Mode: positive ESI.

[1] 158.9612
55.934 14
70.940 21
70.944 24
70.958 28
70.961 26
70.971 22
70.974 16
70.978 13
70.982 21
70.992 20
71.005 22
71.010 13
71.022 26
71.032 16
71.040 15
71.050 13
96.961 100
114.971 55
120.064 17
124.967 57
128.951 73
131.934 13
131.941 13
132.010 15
Likely inorganic or metal-containing ion. It comes off at 4 s.

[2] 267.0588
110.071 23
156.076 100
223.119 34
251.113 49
Ion formula C9H12N2NaO6+; adduct and structure open. This ion alone may not settle the call. Some main peaks are unassigned, so the spectrum may be mixed. It comes off at 76 s.

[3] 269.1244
70.939 5
70.956 7
70.959 4
70.969 5
70.980 3
71.002 6
71.005 6
71.060 3
110.071 33 C5H8N3+ loss of C6H9NO4
120.066 4 C4H10NO3+ loss of C7H7N3O
122.071 19 C6H8N3+ loss of C5H9NO4
130.086 8 C6H12NO2+ loss of C5H5N3O2
132.003 3
136.061 39
137.064 35
140.070 25 C7H10NO2+ loss of C4H7N3O2
151.048 5
152.031 4
156.076 100 C6H10N3O2+ loss of C5H7NO2
169.059 5
197.065 3
200.022 3
223.118 28 C10H15N4O2+ loss of CH2O2
223.155 4
251.113 56 C11H15N4O3+ loss of H2O
251.150 20
252.048 14
252.087 6
Tentatively N-Acetyl-L-carnosine, CC(=O)NCCC(=O)NC(Cc1cnc[nH]1)C(=O)O or a related isomer (C11H16N4O4, [M+H]+). Likely class: Carboxylic acids and derivatives. It comes off at 77 s.
Ranked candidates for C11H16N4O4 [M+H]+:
- 12% N-Acetyl-L-carnosine, CC(=O)NCCC(=O)NC(Cc1cnc[nH]1)C(=O)O
- 9% Hydroxyprolyl-Histidine, O=C(O)C(Cc1cnc[nH]1)NC(=O)C1CC(O)CN1
- 79% other

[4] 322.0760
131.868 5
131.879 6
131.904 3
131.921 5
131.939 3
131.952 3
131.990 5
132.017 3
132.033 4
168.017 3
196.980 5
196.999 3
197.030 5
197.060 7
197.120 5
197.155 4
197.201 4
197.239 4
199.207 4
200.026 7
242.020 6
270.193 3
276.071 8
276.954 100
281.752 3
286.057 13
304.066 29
Ion formula C11H16NO10+; adduct and structure open. This scan alone may not settle the call. Some main peaks are unassigned, so the spectrum may be mixed. It comes off at 79 s.

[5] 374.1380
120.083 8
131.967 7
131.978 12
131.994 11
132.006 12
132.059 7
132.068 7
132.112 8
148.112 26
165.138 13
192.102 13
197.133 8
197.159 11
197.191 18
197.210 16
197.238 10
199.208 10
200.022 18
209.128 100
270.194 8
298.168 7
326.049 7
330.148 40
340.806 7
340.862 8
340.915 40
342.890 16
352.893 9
Neutral losses: CO2 to 330.148. No formula scored well. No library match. It comes off at 105 s.

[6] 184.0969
70.917 7
70.927 6
70.930 7
70.935 8
70.944 12
70.963 8
70.969 5
70.984 11
70.990 5
70.995 7
71.002 6
71.013 6 C3H3O2+ loss of C6H11NO
71.022 5
71.039 6
94.870 6
120.068 5
131.891 6
131.938 5
131.971 5
131.987 6
138.091 6 C8H12NO+ loss of CH2O2
156.081 16
156.102 100 C8H14NO2+ loss of CO
166.050 6
166.086 6 C9H12NO2+ loss of H2O
Likely formula C9H13NO3 ([M+H]+, ion C9H14NO3+). It comes off at 117 s.

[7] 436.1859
131.912 17
131.955 12
131.980 14 C2N2O5+•
131.991 10
132.026 10
191.048 13
197.049 13
197.084 10
197.111 11
197.126 13
197.171 13
197.248 11
199.207 10
200.023 18
229.118 13 C10H17N2O4+
246.145 37
270.053 18
288.064 27 C18H10NO3+ loss of C6H16N2O2
300.157 13
305.091 54 C18H13N2O3+ loss of C6H13NO2
340.915 46
342.883 15
348.979 9
356.131 11
401.152 10
402.132 20
418.176 39 C24H24N3O4+ loss of H2O
419.159 100 C24H23N2O5+ loss of NH3
Tentative composition C24H26N3O5+. It comes off at 121 s.

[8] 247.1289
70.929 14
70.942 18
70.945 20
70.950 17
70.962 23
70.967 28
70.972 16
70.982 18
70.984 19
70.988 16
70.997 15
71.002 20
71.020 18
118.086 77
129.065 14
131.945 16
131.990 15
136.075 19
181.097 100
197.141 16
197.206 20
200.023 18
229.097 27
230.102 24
Tentative composition C10H19N2O5+. Some main peaks are unassigned, so the spectrum may be mixed. It comes off at 121 s.

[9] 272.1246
70.932 11
70.942 10
70.949 21
70.959 13
70.967 12
70.973 18
70.979 16
70.984 9
70.992 12
71.008 13
71.023 12 C2H3N2O+
71.040 11
71.046 8
120.075 7
131.913 8
131.957 15
132.013 10
132.057 7
168.020 9
197.069 8
197.092 100 C9H13N2O3+ loss of C2H5NO2
197.166 11
197.186 7
197.227 10
200.022 11
226.118 62 C10H16N3O3+ loss of CH2O2
254.114 52 C11H16N3O4+ loss of H2O
270.154 8
Likely formula C11H17N3O5 ([M+H]+, ion C11H18N3O5+). This scan alone may not settle the call. It comes off at 126 s.

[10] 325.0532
131.947 12
131.962 4
131.992 7
132.016 5
132.033 9
132.065 10
132.110 5
142.879 5
149.021 100 C6H6NaO3+ loss of C6H8O6
155.166 4
166.004 4
192.151 5
197.095 12
197.175 9
197.228 6
197.249 8
199.021 31 C6H8NaO6+ loss of C6H6O3
199.206 7
200.023 12
201.167 4
270.116 6
270.156 13
279.340 5
Tentative composition C12H14NaO9+. This scan alone may not settle the call. It comes off at 128 s.

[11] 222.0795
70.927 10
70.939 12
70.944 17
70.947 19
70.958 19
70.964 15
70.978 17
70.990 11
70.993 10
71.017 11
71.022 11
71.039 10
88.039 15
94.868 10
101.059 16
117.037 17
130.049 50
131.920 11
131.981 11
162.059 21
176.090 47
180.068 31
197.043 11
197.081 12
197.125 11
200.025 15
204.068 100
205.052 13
Tentative composition C8H16NO4S+. It comes off at 143 s.

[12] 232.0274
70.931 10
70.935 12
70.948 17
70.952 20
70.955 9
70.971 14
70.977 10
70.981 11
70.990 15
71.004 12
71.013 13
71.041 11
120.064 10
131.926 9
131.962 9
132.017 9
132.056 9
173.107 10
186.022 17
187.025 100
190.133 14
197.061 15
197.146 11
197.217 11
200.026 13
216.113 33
Ion formula C8H10NO5S+; adduct and structure open. This scan alone may not settle the call. Some main peaks are unassigned, so the spectrum may be mixed. It comes off at 157 s.

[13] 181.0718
70.914 10
70.919 14
70.927 10
70.931 13
70.938 17
70.944 10
70.949 11
70.953 13
70.960 13
70.965 10
70.971 14
70.988 10
71.001 13
71.006 9
110.071 14 C5H8N3+ loss of C2HNO2
124.050 11 C5H6N3O+ loss of C2H3NO
131.894 11
131.936 9
137.082 100 C6H9N4+ loss of CO2
138.066 55 C6H8N3O+ loss of HNCO
163.061 97 C7H7N4O+ loss of H2O
181.071 46 C7H9N4O2+ precursor
[M+H]+ of C7H8N4O2; best candidate, uncertain: Theobromine, Cn1cnc2c1c(=O)[nH]c(=O)n2C. This scan alone may not settle the call. It comes off at 163 s.
Ranked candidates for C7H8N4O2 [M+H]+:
- 58% Theobromine, Cn1cnc2c1c(=O)[nH]c(=O)n2C
- 42% other

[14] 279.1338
70.911 10
70.924 15
70.926 13
70.933 19
70.941 12
70.946 15
70.951 27
70.961 21
70.970 13
70.981 12
70.986 10
70.994 10
71.002 11
71.012 10 C3H3O2+
71.019 14
94.873 11
116.070 100 C5H10NO2+ loss of C9H9NO2
120.074 14
131.887 10
131.930 13
132.065 65 C5H10NO3+ loss of C9H9NO
136.075 54 C8H10NO+ loss of C6H9NO3
147.043 10 C9H7O2+ loss of C5H12N2O2
197.074 15
197.237 10
200.025 15
262.107 95 C14H16NO4+ loss of NH3
270.165 16
Tentative composition C14H19N2O4+. It comes off at 171 s.
Ranked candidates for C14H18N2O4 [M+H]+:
- 13% tyrosyl-proline, NC(Cc1ccc(O)cc1)C(=O)N1CCCC1C(=O)O
- 87% other

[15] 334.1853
94.865 8
109.064 11 C7H9O+
120.064 9
131.869 7
131.876 7
131.917 7
131.928 7
131.970 6
131.985 6
137.059 100 C8H9O2+ loss of C7H19NO5
142.886 6
144.102 6 C7H14NO2+ loss of C8H14O5
145.050 10 C6H9O4+ loss of C9H19NO3
155.070 33 C8H11O3+ loss of C7H17NO4
173.081 8 C8H13O4+ loss of C7H15NO3
196.982 9
197.056 11
197.086 6
197.117 7 C11H17O3+ loss of C4H11NO4
197.152 8 C12H21O2+ loss of C3H7NO5
197.181 7
199.206 6 C13H27O+ loss of C2HNO6
200.027 10
202.070 10
211.097 8
239.091 47 C12H15O5+ loss of C3H13NO2
257.102 83 C12H17O6+ loss of C3H11NO
270.143 11
Tentative composition C15H28NO7+. It comes off at 177 s.

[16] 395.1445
120.097 5
131.872 4
131.886 7
131.905 4
131.913 4
131.953 5
131.961 5
131.968 5
132.013 4
142.931 4
168.008 6
172.941 4
196.984 5
197.009 7 C8H5O6+ loss of C10H18N2O2
197.039 8 C4H9N2O7+ loss of C14H14O
197.096 10 C14H13O+ loss of C4H10N2O7
197.115 6
197.166 7
197.243 7
199.209 5
200.026 6
219.113 100 C12H15N2O2+ loss of C6H8O6
270.218 5
325.806 5
340.941 25
342.870 9
348.941 5
352.931 7
Tentative composition C18H23N2O8+. It comes off at 180 s.

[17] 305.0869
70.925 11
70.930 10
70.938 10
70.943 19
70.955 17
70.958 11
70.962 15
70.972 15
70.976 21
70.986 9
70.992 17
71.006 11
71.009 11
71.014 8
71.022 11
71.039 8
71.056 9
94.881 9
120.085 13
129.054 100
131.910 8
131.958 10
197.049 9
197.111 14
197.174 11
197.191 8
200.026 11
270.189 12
Tentative composition C12H17O9+. This ion alone may not settle the call. Some main peaks are unassigned, so the spectrum may be mixed. It comes off at 190 s.

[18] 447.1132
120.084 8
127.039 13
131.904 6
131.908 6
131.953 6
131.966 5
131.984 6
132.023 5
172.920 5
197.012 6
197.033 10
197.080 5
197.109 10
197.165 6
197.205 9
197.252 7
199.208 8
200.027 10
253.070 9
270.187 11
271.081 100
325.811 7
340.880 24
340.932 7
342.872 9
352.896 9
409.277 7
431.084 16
Neutral losses: C6H8O6 to 271.081. No formula scored well. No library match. It comes off at 191 s.

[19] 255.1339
70.912 6
70.916 6
70.920 4
70.930 11
70.935 6
70.942 8
70.947 6
70.960 5
70.967 7
70.973 4
70.978 4
70.995 5
71.018 4
131.892 5
150.091 68 C9H12NO+ loss of C3H7NO3
167.118 38 C9H15N2O+ loss of C3H4O3
192.102 11 C11H14NO2+ loss of CH5NO2
195.113 9 C10H15N2O2+ loss of C2H4O2
197.001 6
197.043 4
197.083 6
197.176 4
197.202 6
200.026 6
209.128 27 C11H17N2O2+ loss of CH2O2
213.123 100 C10H17N2O3+ loss of C2H2O
219.114 7
237.123 17 C12H17N2O3+ loss of H2O
Likely formula C12H18N2O4 ([M+H]+, ion C12H19N2O4+). Likely class: Carboxylic acids and derivatives. It comes off at 210 s.
Ranked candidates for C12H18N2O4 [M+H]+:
- 10% 2-acetamido-6-(5-oxo-2H-pyrrol-1-yl)hexanoic acid, CC(=O)NC(CCCCN1CC=CC1=O)C(=O)O
- 6% CC#CC(=O)NCCCCC(NC(C)=O)C(=O)O (in silico)
- 84% other

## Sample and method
Organism or sample type: Homo sapiens
Instrument: LTQ Orbitrap
Material: urine
Treatment: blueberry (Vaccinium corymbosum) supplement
Method: positive ionization, DDA, LTQ Orbitrap
Time: 24 h
Dataset: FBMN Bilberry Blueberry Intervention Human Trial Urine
